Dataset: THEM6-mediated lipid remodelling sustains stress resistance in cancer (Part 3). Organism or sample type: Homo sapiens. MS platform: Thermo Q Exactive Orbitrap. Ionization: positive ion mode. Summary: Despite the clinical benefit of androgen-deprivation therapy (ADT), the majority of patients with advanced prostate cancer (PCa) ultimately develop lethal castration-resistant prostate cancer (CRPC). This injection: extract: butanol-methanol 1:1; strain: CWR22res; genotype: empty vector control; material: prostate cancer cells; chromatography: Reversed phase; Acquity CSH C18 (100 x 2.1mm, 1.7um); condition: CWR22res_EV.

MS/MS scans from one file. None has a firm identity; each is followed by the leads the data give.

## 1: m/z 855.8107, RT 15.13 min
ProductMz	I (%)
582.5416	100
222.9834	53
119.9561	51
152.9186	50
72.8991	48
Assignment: Best ion formula, uncertain: C52H107N2O6+. Some main peaks are unassigned, so the spectrum may be mixed.

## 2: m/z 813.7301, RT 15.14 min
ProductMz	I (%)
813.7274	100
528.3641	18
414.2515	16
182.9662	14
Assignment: Composition C51H98NaO5+; not identified further. Another ion of the same compound would help confirm this.

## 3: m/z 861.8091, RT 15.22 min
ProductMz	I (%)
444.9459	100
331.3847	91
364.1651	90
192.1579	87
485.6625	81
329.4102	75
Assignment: Best ion formula, uncertain: C55H106NO5+. The selected precursor is its M+1 isotope peak.

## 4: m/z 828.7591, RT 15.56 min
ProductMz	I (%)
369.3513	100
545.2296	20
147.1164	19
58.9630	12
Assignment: Probably CE 30:5, C57H94O2, as [M+NH4]+. Confidence 0.81.
Peak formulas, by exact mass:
  m/z 147.1164 C11H15+
  m/z 369.3513 C27H45+

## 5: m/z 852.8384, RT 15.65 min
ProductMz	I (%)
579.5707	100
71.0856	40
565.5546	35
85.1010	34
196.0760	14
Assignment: Not annotated.

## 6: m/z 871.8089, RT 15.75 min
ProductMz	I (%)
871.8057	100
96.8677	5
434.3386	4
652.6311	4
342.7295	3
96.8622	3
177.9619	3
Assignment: Best ion formula, uncertain: C55H108NaO5+. Another ion of the same compound would help confirm this.

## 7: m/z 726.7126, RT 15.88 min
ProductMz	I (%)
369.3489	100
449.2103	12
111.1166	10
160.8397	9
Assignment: [M+NH4]+ of C49H88O2; probably CCCCCCCCCCCCCCCCCCCCCC(=O)OC1CCC2(C)C(=CCC3C2CCC2(C)C(C(C)CCCC(C)C)CCC32)C1 or a near isomer. Likely class: Steroids and steroid derivatives. Confidence 0.87.
Structure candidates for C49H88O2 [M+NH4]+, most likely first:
  CCCCCCCCCCCCCCCCCCCCCC(=O)OC1CCC2(C)C(=CCC3C2CCC2(C)C(C(C)CCCC(C)C)CCC32)C1 (0.87)
  not listed (0.13)
Peak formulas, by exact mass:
  m/z 111.1166 C8H15+
  m/z 369.3489 C27H45+

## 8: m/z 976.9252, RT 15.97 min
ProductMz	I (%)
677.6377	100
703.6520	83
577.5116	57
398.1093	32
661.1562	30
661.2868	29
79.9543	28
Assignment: Best ion formula, uncertain: C62H122NO6+.

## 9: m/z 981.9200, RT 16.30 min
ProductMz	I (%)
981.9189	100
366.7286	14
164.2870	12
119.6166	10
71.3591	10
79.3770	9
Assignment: Best ion formula, uncertain: C63H122NaO5+. Another ion of the same compound would help confirm this.

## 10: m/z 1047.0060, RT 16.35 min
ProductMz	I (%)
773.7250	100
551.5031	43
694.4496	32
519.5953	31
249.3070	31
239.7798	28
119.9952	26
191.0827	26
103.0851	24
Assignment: Best ion formula, uncertain: C67H132NO6+. Some main peaks are unassigned, so the spectrum may be mixed.
